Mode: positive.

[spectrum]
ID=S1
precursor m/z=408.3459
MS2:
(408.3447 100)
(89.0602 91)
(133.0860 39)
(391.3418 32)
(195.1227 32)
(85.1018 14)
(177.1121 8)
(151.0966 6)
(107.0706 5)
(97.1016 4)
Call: Small ions: 151.0966 C6H15O4+, 133.0860 C6H13O3+, 107.0706 C4H11O3+, 89.0602 C4H9O2+, 85.1018 C6H13+. It comes off at 679 s.

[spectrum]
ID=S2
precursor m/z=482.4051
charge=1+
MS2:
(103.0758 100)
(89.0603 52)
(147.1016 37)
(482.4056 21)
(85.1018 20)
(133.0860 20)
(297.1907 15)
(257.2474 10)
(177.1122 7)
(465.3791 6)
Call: [M+NH4]+ of C25H52O7; a weak lead is CCCCCCCCCCCCOCCOCCOCCOCCOCCOCCOC or something close to it. Class: Organooxygen compounds. It comes off at 679 s.
Assigned peaks: 482.4056: C25H56NO7+ precursor; 465.3791: C25H53O7+ (loss of NH3); 297.1907: C13H29O7+; 257.2474: C16H33O2+; 147.1016: C7H15O3+; 103.0758: C5H11O2+; 85.1018: C6H13+
Possible structures for C25H52O7 [M+NH4]+ (probability): CCCCCCCCCCCCOCCOCCOCCOCCOCCOCCOC 52%; something else 48%

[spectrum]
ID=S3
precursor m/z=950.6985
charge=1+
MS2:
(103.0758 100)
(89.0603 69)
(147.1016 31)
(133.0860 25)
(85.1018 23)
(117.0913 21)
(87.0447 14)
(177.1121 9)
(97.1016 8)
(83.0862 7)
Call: Small ions: 147.1016 C7H15O3+, 133.0860 C6H13O3+, 117.0913 C6H13O2+, 103.0758 C5H11O2+, 97.1016 C7H13+, 89.0603 C4H9O2+, 87.0447 C4H7O2+, 85.1018 C6H13+, 83.0862 C6H11+. It comes off at 680 s.

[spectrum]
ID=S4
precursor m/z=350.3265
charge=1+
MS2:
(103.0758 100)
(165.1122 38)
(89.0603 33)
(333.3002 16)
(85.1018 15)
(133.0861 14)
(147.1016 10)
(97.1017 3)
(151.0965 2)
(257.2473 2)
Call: [M+NH4]+ of C19H40O4; a weak lead is 1-[2-[2-(2-methoxyethoxy)ethoxy]ethoxy]dodecane, CCCCCCCCCCCCOCCOCCOCCOC or something close to it. Class: Organooxygen compounds. It comes off at 680 s.
Assigned peaks: 333.3002: C19H41O4+ (loss of NH3); 165.1122: C7H17O4+; 147.1016: C7H15O3+; 103.0758: C5H11O2+; 85.1018: C6H13+
Possible structures for C19H40O4 [M+NH4]+ (probability): 1-[2-[2-(2-methoxyethoxy)ethoxy]ethoxy]dodecane, CCCCCCCCCCCCOCCOCCOCCOC 59%; something else 41%

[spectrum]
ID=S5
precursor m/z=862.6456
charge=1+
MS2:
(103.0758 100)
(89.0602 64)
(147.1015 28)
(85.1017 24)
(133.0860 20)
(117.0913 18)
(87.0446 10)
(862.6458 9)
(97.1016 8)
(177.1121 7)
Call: [M+NH4]+ of C43H88O15; a weak lead is CCCCCCCCCCCCCCCOCCOCCOCCOCCOCCOCCOCCOCCOCCOCCOCCOCCOCCOCCO or something close to it. Class: Organooxygen compounds. It comes off at 682 s.
Assigned peaks: 862.6458: C43H92NO15+ precursor; 177.1121: C8H17O4+; 147.1015: C7H15O3+; 133.0860: C6H13O3+; 117.0913: C6H13O2+; 103.0758: C5H11O2+; 97.1016: C7H13+; 89.0602: C4H9O2+; 87.0446: C4H7O2+; 85.1017: C6H13+
Possible structures for C43H88O15 [M+NH4]+ (probability): CCCCCCCCCCCCCCCOCCOCCOCCOCCOCCOCCOCCOCCOCCOCCOCCOCCOCCOCCO 10%; CCCCCCCCCCCCCCOCCOCCOCCOCCOCCOCCOCCOCCOCCOCCOCCOCCOCCOCCOC (in silico) 9%; something else 81%

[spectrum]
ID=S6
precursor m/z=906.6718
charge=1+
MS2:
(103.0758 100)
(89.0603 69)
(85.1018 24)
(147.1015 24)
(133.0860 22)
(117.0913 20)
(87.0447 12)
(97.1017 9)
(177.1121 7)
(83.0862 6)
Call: Ion formula probably C45H96NO16+. It comes off at 682 s.
Assigned peaks: 177.1121: C8H17O4+; 147.1015: C7H15O3+; 133.0860: C6H13O3+; 117.0913: C6H13O2+; 103.0758: C5H11O2+; 97.1017: C7H13+; 89.0603: C4H9O2+; 87.0447: C4H7O2+; 85.1018: C6H13+; 83.0862: C6H11+

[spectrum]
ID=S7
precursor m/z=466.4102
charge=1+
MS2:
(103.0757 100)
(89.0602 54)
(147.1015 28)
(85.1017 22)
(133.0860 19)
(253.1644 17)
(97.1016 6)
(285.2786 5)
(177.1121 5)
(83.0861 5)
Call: [M+NH4]+ of C25H52O6; a weak lead is CCCCCCCCCCCCCCOCCOCCOCCOCCOCCOC or something close to it. Class: Organooxygen compounds. It comes off at 694 s.
Assigned peaks: 253.1644: C11H25O6+; 147.1015: C7H15O3+; 103.0757: C5H11O2+; 97.1016: C7H13+; 85.1017: C6H13+; 83.0861: C6H11+
Possible structures for C25H52O6 [M+NH4]+ (probability): CCCCCCCCCCCCCCOCCOCCOCCOCCOCCOC 67%; something else 33%

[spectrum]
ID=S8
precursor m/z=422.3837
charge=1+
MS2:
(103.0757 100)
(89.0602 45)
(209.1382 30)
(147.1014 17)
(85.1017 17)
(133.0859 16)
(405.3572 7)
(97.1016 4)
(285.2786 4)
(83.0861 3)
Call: C23H52NO5+; most likely C23H48O5 as [M+NH4]+. No structure assigned. Class: Organooxygen compounds. A better scan would help confirm this. It comes off at 697 s.
Assigned peaks: 405.3572: C23H49O5+ (loss of NH3); 209.1382: C9H21O5+; 147.1014: C7H15O3+; 103.0757: C5H11O2+; 97.1016: C7H13+; 85.1017: C6H13+
Possible structures for C23H48O5 [M+NH4]+ (probability): 2-[2-[2-(2-pentadecoxyethoxy)ethoxy]ethoxy]ethanol, CCCCCCCCCCCCCCCOCCOCCOCCOCCO 42%; something else 58%

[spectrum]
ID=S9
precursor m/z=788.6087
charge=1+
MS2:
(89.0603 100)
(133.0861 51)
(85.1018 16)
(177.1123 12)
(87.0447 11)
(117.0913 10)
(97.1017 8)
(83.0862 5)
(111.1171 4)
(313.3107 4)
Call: [M+NH4]+ of C40H82O13; a weak lead is CCCCCCCCCCCCCCCCOCCOCCOCCOCCOCCOCCOCCOCCOCCOCCOCCOCCO or something close to it. Class: Organooxygen compounds. It comes off at 698 s.
Assigned peaks: 177.1123: C8H17O4+; 133.0861: C6H13O3+; 117.0913: C6H13O2+; 111.1171: C8H15+; 97.1017: C7H13+; 89.0603: C4H9O2+; 87.0447: C4H7O2+; 85.1018: C6H13+; 83.0862: C6H11+
Possible structures for C40H82O13 [M+NH4]+ (probability): CCCCCCCCCCCCCCCCOCCOCCOCCOCCOCCOCCOCCOCCOCCOCCOCCOCCO 38%; CCCCCCCCC(CCCCCC)COCCOCCOCCOCCOCCOCCOCCOCCOCCOCCOCCOCCO 5%; CCCCCCCCCCCCC(CC)COCCOCCOCCOCCOCCOCCOCCOCCOCCOCCOCCOCCO 4%; something else 53%

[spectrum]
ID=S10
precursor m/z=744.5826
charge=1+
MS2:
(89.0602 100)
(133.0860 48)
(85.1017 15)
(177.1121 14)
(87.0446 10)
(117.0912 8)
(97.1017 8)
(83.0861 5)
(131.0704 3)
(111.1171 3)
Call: [M+NH4]+ of C38H78O12; a weak lead is CCCCCCCCCCCCCCCCOCCOCCOCCOCCOCCOCCOCCOCCOCCOCCOCCO or something close to it. Class: Organooxygen compounds. It comes off at 699 s.
Assigned peaks: 177.1121: C8H17O4+; 133.0860: C6H13O3+; 117.0912: C6H13O2+; 97.1017: C7H13+; 89.0602: C4H9O2+; 87.0446: C4H7O2+; 85.1017: C6H13+; 83.0861: C6H11+
Possible structures for C38H78O12 [M+NH4]+ (probability): CCCCCCCCCCCCCCCCOCCOCCOCCOCCOCCOCCOCCOCCOCCOCCOCCO 63%; something else 37%

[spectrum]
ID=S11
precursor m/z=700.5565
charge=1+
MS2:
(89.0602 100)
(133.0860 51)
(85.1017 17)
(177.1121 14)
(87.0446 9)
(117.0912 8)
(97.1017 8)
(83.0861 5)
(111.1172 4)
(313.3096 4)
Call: [M+NH4]+ of C36H74O11; a weak lead is CCCCCCCCCCCCCCCCOCCOCCOCCOCCOCCOCCOCCOCCOCCOCCO or something close to it. Class: Organooxygen compounds. It comes off at 699 s.
Assigned peaks: 177.1121: C8H17O4+; 133.0860: C6H13O3+; 117.0912: C6H13O2+; 97.1017: C7H13+; 89.0602: C4H9O2+; 87.0446: C4H7O2+; 85.1017: C6H13+; 83.0861: C6H11+
Possible structures for C36H74O11 [M+NH4]+ (probability): CCCCCCCCCCCCCCCCOCCOCCOCCOCCOCCOCCOCCOCCOCCOCCO 51%; something else 49%

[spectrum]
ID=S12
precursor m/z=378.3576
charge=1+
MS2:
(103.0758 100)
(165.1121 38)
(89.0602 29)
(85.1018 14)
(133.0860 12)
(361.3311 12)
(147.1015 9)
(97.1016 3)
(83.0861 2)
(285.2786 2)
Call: [M+NH4]+ of C21H44O4; a weak lead is 1-[2-[2-(2-methoxyethoxy)ethoxy]ethoxy]tetradecane, CCCCCCCCCCCCCCOCCOCCOCCOC or something close to it. Class: Organooxygen compounds. It comes off at 700 s.
Assigned peaks: 361.3311: C21H45O4+ (loss of NH3); 165.1121: C7H17O4+; 147.1015: C7H15O3+; 103.0758: C5H11O2+; 85.1018: C6H13+
Possible structures for C21H44O4 [M+NH4]+ (probability): 1-[2-[2-(2-methoxyethoxy)ethoxy]ethoxy]tetradecane, CCCCCCCCCCCCCCOCCOCCOCCOC 60%; something else 40%

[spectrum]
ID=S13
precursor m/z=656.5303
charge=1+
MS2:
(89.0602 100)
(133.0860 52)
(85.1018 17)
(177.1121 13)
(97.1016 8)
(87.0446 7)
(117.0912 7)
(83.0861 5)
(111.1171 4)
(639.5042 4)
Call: [M+NH4]+ of C34H70O10; a weak lead is CCCCCCCCCCCCCCCCOCCOCCOCCOCCOCCOCCOCCOCCOCCO or something close to it. Class: Organooxygen compounds. It comes off at 700 s.
Assigned peaks: 639.5042: C34H71O10+ (loss of NH3); 117.0912: C6H13O2+; 111.1171: C8H15+; 97.1016: C7H13+; 87.0446: C4H7O2+; 85.1018: C6H13+; 83.0861: C6H11+
Possible structures for C34H70O10 [M+NH4]+ (probability): CCCCCCCCCCCCCCCCOCCOCCOCCOCCOCCOCCOCCOCCOCCO 67%; something else 33%

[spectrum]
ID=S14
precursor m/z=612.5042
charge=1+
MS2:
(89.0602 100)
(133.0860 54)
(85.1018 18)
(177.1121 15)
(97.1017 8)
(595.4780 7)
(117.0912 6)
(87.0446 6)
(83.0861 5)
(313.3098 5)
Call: [M+NH4]+ of C32H66O9; a weak lead is CCCCCCCCCCCCCCCCOCCOCCOCCOCCOCCOCCOCCOCCO or something close to it. Class: Organooxygen compounds. It comes off at 701 s.
Assigned peaks: 595.4780: C32H67O9+ (loss of NH3); 117.0912: C6H13O2+; 97.1017: C7H13+; 87.0446: C4H7O2+; 85.1018: C6H13+; 83.0861: C6H11+
Possible structures for C32H66O9 [M+NH4]+ (probability): CCCCCCCCCCCCCCCCOCCOCCOCCOCCOCCOCCOCCOCCO 54%; something else 46%

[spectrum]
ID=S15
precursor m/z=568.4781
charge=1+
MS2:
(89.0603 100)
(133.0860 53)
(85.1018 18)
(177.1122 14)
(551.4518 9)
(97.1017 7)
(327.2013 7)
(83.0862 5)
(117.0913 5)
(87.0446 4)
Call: [M+NH4]+ of C30H62O8; a weak lead is CCCCCCCCCCCCCCCCOCCOCCOCCOCCOCCOCCOCCO or something close to it. Class: Organooxygen compounds. It comes off at 702 s.
Assigned peaks: 551.4518: C30H63O8+ (loss of NH3); 327.2013: C14H31O8+; 117.0913: C6H13O2+; 97.1017: C7H13+; 87.0446: C4H7O2+; 85.1018: C6H13+; 83.0862: C6H11+
Possible structures for C30H62O8 [M+NH4]+ (probability): CCCCCCCCCCCCCCCCOCCOCCOCCOCCOCCOCCOCCO 70%; something else 30%

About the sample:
Source given for the study: environmental samples
Mass spectrometer: Q Exactive
Preparation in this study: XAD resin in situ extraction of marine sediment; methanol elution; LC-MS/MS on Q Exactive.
Extract: XAD resin in situ extraction
Material: marine sediment
Dataset: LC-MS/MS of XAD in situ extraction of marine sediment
Tags: XAD resine, Marine sediment, LC-MS/MS
